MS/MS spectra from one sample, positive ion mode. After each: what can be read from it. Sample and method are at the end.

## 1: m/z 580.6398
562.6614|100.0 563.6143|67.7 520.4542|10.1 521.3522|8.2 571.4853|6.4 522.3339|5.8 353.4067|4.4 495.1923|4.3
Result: Ion formula probably C39H82NO+. Retention 81.1 min.

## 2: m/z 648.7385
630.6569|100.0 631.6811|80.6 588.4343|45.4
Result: Ion formula probably C45H94N+. Retention 76.7 min.

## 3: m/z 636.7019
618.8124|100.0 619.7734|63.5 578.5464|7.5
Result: Ion formula probably C43H90NO+. Retention 78.4 min.

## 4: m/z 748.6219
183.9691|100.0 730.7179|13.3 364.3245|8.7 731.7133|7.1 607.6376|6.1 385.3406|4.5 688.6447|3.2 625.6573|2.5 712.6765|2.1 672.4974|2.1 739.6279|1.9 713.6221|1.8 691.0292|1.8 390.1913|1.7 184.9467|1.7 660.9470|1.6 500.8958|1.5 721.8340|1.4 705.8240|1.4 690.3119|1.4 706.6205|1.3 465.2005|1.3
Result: Ion formula probably C42H87NO7P+. Much of the strong signal is not assigned to this ion. Retention 83.3 min.

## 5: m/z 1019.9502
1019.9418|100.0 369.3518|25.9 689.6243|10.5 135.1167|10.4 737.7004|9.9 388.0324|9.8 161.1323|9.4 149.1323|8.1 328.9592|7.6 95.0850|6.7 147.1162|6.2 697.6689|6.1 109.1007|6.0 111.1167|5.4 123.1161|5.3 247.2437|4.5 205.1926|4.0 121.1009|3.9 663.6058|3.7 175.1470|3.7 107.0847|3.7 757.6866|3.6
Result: Low-mass fragments fit 161.1323 C12H17+, 149.1323 C11H17+, 147.1162 C11H15+, 135.1167 C10H15+, 123.1161 C9H15+, 121.1009 C9H13+, 111.1167 C8H15+, 109.1007 C8H13+, 95.0850 C7H11+. No confident formula. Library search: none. Retention 73.6 min.

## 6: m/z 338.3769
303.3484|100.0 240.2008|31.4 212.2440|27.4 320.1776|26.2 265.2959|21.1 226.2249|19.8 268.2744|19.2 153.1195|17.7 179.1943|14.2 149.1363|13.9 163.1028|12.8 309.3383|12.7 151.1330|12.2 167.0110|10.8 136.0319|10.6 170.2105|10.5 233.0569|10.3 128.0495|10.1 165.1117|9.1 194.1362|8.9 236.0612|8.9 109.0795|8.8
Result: Low-mass fragments fit 128.0495 C9H6N+. No confident formula. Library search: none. Retention 58.2 min.

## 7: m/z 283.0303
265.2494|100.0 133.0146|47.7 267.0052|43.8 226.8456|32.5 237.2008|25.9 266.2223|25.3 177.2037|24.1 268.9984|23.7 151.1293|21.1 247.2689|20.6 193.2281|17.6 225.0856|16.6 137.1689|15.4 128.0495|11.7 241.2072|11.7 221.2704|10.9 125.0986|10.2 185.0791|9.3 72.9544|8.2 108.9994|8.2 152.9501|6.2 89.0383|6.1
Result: Low-mass fragments fit 128.0495 C9H6N+, 89.0383 C7H5+. No confident formula. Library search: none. Retention 56.0 min.

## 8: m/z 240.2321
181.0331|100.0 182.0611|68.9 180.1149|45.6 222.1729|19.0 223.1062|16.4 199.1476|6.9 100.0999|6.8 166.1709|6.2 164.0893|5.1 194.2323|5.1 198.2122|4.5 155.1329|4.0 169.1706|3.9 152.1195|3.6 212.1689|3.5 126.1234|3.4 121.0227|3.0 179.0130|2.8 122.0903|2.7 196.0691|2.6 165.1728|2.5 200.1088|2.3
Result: Ion formula probably C15H30NO+. Much of the strong signal is not assigned to this ion. Retention 90.0 min.

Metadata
Source: Homo sapiens
Mass spectrometer: LTQ Orbitrap Velos
Method: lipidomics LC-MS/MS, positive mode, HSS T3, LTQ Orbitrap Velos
Treatment: mock infection (no virus)
Time: 24 h
Material: primary lung fibroblasts
Study: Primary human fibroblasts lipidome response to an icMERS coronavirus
